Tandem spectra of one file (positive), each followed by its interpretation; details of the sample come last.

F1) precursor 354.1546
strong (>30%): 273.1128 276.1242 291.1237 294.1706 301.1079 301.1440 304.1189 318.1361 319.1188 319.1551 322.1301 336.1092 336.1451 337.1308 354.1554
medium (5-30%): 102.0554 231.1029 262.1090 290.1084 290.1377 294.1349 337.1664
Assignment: Ion formula C17H24NO7+; adduct and structure open. Estimated probability 1.00. Elutes at 4.2 min.
Peak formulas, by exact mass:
- 102.0554 C4H8NO2+
- 231.1029 C14H15O3+
- 262.1090 C14H16NO4+
- 273.1128 C16H17O4+
- 276.1242 C15H18NO4+
- 291.1237 C16H19O5+
- 294.1349 C15H20NO5+
- 301.1079 C17H17O5+
- 304.1189 C16H18NO5+
- 319.1188 C17H19O6+
- 322.1301 C16H20NO6+
- 336.1451 C17H22NO6+
- 354.1554 precursor

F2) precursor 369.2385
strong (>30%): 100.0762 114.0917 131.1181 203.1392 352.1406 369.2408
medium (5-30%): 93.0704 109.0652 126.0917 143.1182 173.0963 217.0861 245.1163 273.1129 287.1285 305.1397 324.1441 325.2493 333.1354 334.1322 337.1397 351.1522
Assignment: Tentative composition C19H33N2O5+. Estimated probability 0.81. Elutes at 4.2 min.
Peak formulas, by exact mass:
- 93.0704 C7H9+
- 100.0762 C5H10NO+
- 109.0652 C7H9O+
- 114.0917 C6H12NO+
- 126.0917 C7H12NO+
- 131.1181 C6H15N2O+
- 143.1182 C7H15N2O+
- 173.0963 C12H13O+
- 203.1392 C9H19N2O3+
- 325.2493 C18H33N2O3+
- 369.2408 precursor

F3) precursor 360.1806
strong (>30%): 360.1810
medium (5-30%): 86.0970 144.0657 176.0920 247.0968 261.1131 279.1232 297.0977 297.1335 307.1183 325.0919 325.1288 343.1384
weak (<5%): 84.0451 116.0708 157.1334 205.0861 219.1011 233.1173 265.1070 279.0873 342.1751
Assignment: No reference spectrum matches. Formula: undetermined. By mass alone: 144.0657 C6H10NO3+, 116.0708 C5H10NO2+, 86.0970 C5H12N+, 84.0451 C4H6NO+. Possible markers: 86.0970 (leucine or isoleucine immonium), 84.0451 (glutamate or glutamine fragment). Elutes at 4.0 min.

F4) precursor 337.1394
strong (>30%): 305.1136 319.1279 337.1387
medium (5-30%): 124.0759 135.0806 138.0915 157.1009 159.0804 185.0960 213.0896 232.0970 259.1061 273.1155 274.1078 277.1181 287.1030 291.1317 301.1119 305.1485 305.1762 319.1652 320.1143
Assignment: Ion formula C16H21N2O6+; adduct and structure open. Estimated probability 0.95. Elutes at 3.7 min.
Peak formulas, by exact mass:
- 124.0759 C7H10NO+
- 135.0806 C9H11O+
- 138.0915 C8H12NO+
- 157.1009 C12H13+
- 159.0804 C11H11O+
- 185.0960 C13H13O+
- 232.0970 C13H14NO3+
- 259.1061 C11H17NO6+•
- 274.1078 C15H16NO4+
- 277.1181 C14H17N2O4+
- 287.1030 C15H15N2O4+
- 305.1136 C15H17N2O5+
- 320.1143 C16H18NO6+
- 337.1387 precursor

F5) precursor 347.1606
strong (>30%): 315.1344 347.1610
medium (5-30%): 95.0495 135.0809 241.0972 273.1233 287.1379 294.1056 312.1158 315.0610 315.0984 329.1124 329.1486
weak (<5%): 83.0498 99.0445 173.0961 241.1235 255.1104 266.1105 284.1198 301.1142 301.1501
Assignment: Tentative composition C18H23N2O5+. This spectrum alone may not be enough to confirm it. Estimated probability 0.56. Elutes at 3.8 min.
Peak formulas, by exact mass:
- 83.0498 C5H7O+
- 95.0495 C6H7O+
- 99.0445 C5H7O2+
- 135.0809 C9H11O+
- 173.0961 C12H13O+
- 241.0972 C14H13N2O2+
- 241.1235 C16H17O2+
- 255.1104 C12H17NO5+•
- 273.1233 C15H17N2O3+
- 315.1344 C17H19N2O4+
- 347.1610 precursor

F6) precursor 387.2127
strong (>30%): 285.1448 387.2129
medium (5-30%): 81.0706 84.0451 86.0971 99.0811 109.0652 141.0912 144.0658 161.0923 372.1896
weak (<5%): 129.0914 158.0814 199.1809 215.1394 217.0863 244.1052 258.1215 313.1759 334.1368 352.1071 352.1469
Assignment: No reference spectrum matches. Tentative formulas, best first: C18H31N2O7+ (score 0.65, explains 85%). Top candidate: [M+H]+ of C18H30N2O7. If C18H31N2O7+: assigned ions: 313.1759 C15H25N2O5+, 285.1448 C13H21N2O5+, 215.1394 C10H19N2O3+, 199.1809 C11H23N2O+, 161.0923 C6H13N2O3+, 158.0814 C7H12NO3+, 144.0658 C6H10NO3+, 141.0912 C8H13O2+, 129.0914 C7H13O2+, 109.0652 C7H9O+, 99.0811 C6H11O+, 86.0971 C5H12N+, 84.0451 C4H6NO+, 81.0706 C6H9+. Elutes at 3.7 min.

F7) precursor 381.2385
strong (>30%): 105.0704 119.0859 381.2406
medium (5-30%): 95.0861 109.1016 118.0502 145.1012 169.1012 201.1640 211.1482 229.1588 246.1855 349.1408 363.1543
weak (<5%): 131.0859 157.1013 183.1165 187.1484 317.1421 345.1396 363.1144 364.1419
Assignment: Tentative composition C20H33N2O5+. Another ion of the same compound would help confirm this. Estimated probability 0.64. Elutes at 3.7 min.
Peak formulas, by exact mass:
- 95.0861 C7H11+
- 105.0704 C8H9+
- 109.1016 C8H13+
- 118.0502 C4H8NO3+
- 119.0859 C9H11+
- 131.0859 C10H11+
- 157.1013 C12H13+
- 169.1012 C13H13+
- 183.1165 C14H15+
- 187.1484 C14H19+
- 201.1640 C15H21+
- 229.1588 C16H21O+
- 246.1855 C16H24NO+
- 381.2406 precursor

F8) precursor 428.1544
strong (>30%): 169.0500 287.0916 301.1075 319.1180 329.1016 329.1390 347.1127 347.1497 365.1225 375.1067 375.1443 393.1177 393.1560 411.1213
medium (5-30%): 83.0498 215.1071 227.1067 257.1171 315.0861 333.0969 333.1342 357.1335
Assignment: Likely formula C19H22O10 ([M+NH4]+, ion C19H26NO10+). Elutes at 3.9 min.

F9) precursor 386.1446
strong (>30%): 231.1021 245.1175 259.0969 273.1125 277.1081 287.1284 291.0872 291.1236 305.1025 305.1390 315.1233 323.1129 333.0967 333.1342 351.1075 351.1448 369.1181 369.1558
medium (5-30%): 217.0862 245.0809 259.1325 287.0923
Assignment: Ion formula C17H24NO9+; adduct and structure open. Estimated probability 1.00. Elutes at 4.0 min.
Peak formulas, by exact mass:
- 217.0862 C13H13O3+
- 231.1021 C14H15O3+
- 245.0809 C14H13O4+
- 245.1175 C15H17O3+
- 259.0969 C15H15O4+
- 273.1125 C16H17O4+
- 277.1081 C15H17O5+
- 287.0923 C16H15O5+
- 291.0872 C15H15O6+
- 291.1236 C16H19O5+
- 305.1025 C16H17O6+
- 323.1129 C16H19O7+
- 333.0967 C17H17O7+
- 351.1075 C17H19O8+
- 369.1181 C17H21O9+

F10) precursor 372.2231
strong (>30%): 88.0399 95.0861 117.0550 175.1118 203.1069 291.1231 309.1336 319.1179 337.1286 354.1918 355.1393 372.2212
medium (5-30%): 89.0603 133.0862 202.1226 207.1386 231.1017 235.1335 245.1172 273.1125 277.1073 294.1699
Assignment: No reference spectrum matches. Formula: undetermined. By mass alone: 133.0862 C6H13O3+, 117.0550 C5H9O3+, 95.0861 C7H11+, 89.0603 C4H9O2+, 88.0399 C3H6NO2+. Possible markers: 133.0862 (polyethylene glycol unit), 89.0603 (polyethylene glycol unit). Elutes at 4.1 min.

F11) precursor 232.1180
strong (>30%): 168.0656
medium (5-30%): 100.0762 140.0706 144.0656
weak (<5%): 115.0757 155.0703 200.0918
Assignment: Likely formula C10H17NO5 ([M+H]+, ion C10H18NO5+). Estimated probability 0.87. Elutes at 4.0 min.
Peak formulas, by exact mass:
- 100.0762 C5H10NO+
- 115.0757 C6H11O2+
- 140.0706 C7H10NO2+
- 144.0656 C6H10NO3+
- 168.0656 C8H10NO3+

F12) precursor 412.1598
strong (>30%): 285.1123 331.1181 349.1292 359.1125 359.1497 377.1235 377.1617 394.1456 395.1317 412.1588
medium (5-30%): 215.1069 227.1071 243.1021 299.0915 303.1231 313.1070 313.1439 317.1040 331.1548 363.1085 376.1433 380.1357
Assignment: Likely formula C19H22O9 ([M+NH4]+, ion C19H26NO9+). Estimated probability 0.88. Elutes at 3.9 min.
Peak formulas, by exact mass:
- 215.1069 C14H15O2+
- 227.1071 C15H15O2+
- 243.1021 C15H15O3+
- 285.1123 C17H17O4+
- 299.0915 C17H15O5+
- 303.1231 C17H19O5+
- 313.1070 C18H17O5+
- 331.1181 C18H19O6+
- 349.1292 C18H21O7+
- 359.1125 C19H19O7+
- 363.1085 C18H19O8+
- 377.1235 C19H21O8+
- 380.1357 C18H22NO8+
- 412.1588 precursor

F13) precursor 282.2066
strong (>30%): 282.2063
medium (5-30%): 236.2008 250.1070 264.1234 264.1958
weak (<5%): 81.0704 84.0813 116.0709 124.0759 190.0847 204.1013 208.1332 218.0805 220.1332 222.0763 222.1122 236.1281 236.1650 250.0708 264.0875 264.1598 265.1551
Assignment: Tentative composition C16H28NO3+. Elutes at 3.9 min.

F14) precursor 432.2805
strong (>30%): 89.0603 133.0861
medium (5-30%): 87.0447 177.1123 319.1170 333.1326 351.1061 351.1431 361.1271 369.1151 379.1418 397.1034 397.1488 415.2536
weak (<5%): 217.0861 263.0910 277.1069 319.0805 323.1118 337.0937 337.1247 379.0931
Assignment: Tentative composition C18H42NO10+. A better scan would help confirm this. Estimated probability 0.82. Elutes at 3.9 min.
Peak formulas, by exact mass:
- 87.0447 C4H7O2+
- 89.0603 C4H9O2+
- 133.0861 C6H13O3+
- 177.1123 C8H17O4+
- 217.0861 C13H13O3+
- 415.2536 C18H39O10+

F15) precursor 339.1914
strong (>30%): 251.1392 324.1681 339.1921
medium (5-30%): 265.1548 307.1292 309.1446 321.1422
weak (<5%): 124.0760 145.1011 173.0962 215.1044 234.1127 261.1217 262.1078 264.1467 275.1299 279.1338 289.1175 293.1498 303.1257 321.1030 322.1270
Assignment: Tentative composition C17H27N2O5+. A better scan would help confirm this. Estimated probability 0.76. Elutes at 3.9 min.
Peak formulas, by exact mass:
- 124.0760 C7H10NO+
- 173.0962 C12H13O+
- 234.1127 C13H16NO3+
- 251.1392 C13H19N2O3+
- 262.1078 C14H16NO4+
- 265.1548 C14H21N2O3+
- 279.1338 C14H19N2O4+
- 293.1498 C15H21N2O4+
- 309.1446 C15H21N2O5+
- 324.1681 C16H24N2O5+•
- 339.1921 precursor

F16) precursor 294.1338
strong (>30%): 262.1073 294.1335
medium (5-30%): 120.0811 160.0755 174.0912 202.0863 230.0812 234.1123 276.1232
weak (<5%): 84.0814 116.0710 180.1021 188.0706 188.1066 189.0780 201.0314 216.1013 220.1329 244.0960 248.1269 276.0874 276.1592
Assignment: Likely formula C15H19NO5 ([M+H]+, ion C15H20NO5+). Estimated probability 0.89. Elutes at 3.9 min.
Peak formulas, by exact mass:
- 120.0811 C8H10N+
- 160.0755 C10H10NO+
- 174.0912 C11H12NO+
- 188.0706 C11H10NO2+
- 202.0863 C12H12NO2+
- 230.0812 C13H12NO3+
- 234.1123 C13H16NO3+
- 262.1073 C14H16NO4+
- 276.1232 C15H18NO4+
- 294.1335 precursor

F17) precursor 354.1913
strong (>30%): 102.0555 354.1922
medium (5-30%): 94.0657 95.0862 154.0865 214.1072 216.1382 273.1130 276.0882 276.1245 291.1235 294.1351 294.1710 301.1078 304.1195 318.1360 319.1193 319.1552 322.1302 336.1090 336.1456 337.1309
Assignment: Tentative composition C18H28NO6+. Estimated probability 0.76. Elutes at 4.1 min.
Peak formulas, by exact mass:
- 94.0657 C6H8N+
- 95.0862 C7H11+
- 102.0555 C4H8NO2+
- 154.0865 C8H12NO2+
- 214.1072 C10H16NO4+
- 216.1382 C14H18NO+
- 273.1130 C16H17O4+
- 276.1245 C15H18NO4+
- 291.1235 C16H19O5+
- 294.1351 C15H20NO5+
- 294.1710 C16H24NO4+
- 319.1552 C18H23O5+
- 354.1922 precursor

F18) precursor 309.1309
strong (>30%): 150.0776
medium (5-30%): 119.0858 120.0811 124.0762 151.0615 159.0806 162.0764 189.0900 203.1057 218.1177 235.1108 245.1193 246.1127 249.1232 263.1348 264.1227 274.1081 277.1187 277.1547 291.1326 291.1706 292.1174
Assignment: Likely formula C12H16N6O4 ([M+H]+, ion C12H17N6O4+). Estimated probability 0.71. Elutes at 3.8 min.
Peak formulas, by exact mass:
- 120.0811 C8H10N+
- 124.0762 C7H10NO+
- 150.0776 C6H8N5+
- 151.0615 C6H7N4O+
- 162.0764 C6H12NO4+
- 249.1232 C11H15N5O2+•

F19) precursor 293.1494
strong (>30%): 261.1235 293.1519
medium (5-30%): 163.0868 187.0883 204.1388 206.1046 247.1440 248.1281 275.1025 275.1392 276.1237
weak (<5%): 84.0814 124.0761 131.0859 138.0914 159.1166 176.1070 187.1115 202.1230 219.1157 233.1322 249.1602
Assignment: Likely formula C15H20N2O4 ([M+H]+, ion C15H21N2O4+). Estimated probability 0.78. Elutes at 3.8 min.
Peak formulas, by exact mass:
- 84.0814 C5H10N+
- 124.0761 C7H10NO+
- 131.0859 C10H11+
- 138.0914 C8H12NO+
- 159.1166 C12H15+
- 163.0868 C9H11N2O+
- 176.1070 C11H14NO+
- 187.1115 C13H15O+
- 202.1230 C13H16NO+
- 204.1388 C13H18NO+
- 206.1046 C11H14N2O2+•
- 247.1440 C14H19N2O2+
- 248.1281 C14H18NO3+
- 249.1602 C14H21N2O2+
- 261.1235 C14H17N2O3+
- 275.1392 C15H19N2O3+
- 276.1237 C15H18NO4+
- 293.1519 precursor

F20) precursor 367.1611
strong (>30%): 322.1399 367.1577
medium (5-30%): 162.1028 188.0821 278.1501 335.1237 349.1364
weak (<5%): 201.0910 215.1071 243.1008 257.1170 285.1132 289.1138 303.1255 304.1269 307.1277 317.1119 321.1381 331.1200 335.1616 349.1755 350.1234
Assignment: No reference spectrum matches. Tentative formulas, best first: C16H23N4O6+ (score 0.25, explains 64%). Neutral losses: CH3NO to 322.1399. By mass alone: 162.1028 C9H12N3+. Elutes at 4.1 min.

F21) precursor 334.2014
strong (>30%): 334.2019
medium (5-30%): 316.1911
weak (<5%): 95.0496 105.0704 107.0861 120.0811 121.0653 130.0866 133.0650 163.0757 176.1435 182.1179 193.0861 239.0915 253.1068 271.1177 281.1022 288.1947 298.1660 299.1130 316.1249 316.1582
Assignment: Likely formula C19H27NO4 ([M+H]+, ion C19H28NO4+). Estimated probability 0.74. Elutes at 4.0 min.
Candidates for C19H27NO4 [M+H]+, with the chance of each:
- Drotebanol, COc1ccc2c(c1OC)C13CCN(C)C(C2)C1(O)CCC(O)C3: 0.09
- C=C1CC(O)C2C(OC(=O)C2N2CCCCC2)C2C(C)C(=O)CC12: 0.04
- none of these: 0.87
Peak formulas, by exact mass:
- 95.0496 C6H7O+
- 105.0704 C8H9+
- 107.0861 C8H11+
- 120.0811 C8H10N+
- 121.0653 C8H9O+
- 130.0866 C6H12NO2+
- 133.0650 C9H9O+
- 163.0757 C10H11O2+
- 176.1435 C12H18N+
- 182.1179 C10H16NO2+
- 193.0861 C11H13O3+
- 316.1911 C19H26NO3+
- 334.2019 precursor

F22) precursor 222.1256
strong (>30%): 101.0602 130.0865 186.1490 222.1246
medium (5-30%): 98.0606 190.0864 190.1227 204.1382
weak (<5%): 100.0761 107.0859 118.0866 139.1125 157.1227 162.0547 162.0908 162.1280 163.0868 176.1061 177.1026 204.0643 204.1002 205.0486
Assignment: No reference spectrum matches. Tentative formulas, best first: C10H21ClNO2+ (score 0.13, explains 61%). Neutral losses: HCl to 186.1490. By mass alone: 130.0865 C6H12NO2+, 101.0602 C5H9O2+, 98.0606 C5H8NO+. Elutes at 3.8 min.

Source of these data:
Source given for the study: environmental samples
Instrument: Q Exactive
Preparation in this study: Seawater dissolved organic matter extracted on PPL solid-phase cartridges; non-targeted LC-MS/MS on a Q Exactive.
Extract: PPL solid-phase extraction
Setting: California Current Ecosystem, summer 2019
Material: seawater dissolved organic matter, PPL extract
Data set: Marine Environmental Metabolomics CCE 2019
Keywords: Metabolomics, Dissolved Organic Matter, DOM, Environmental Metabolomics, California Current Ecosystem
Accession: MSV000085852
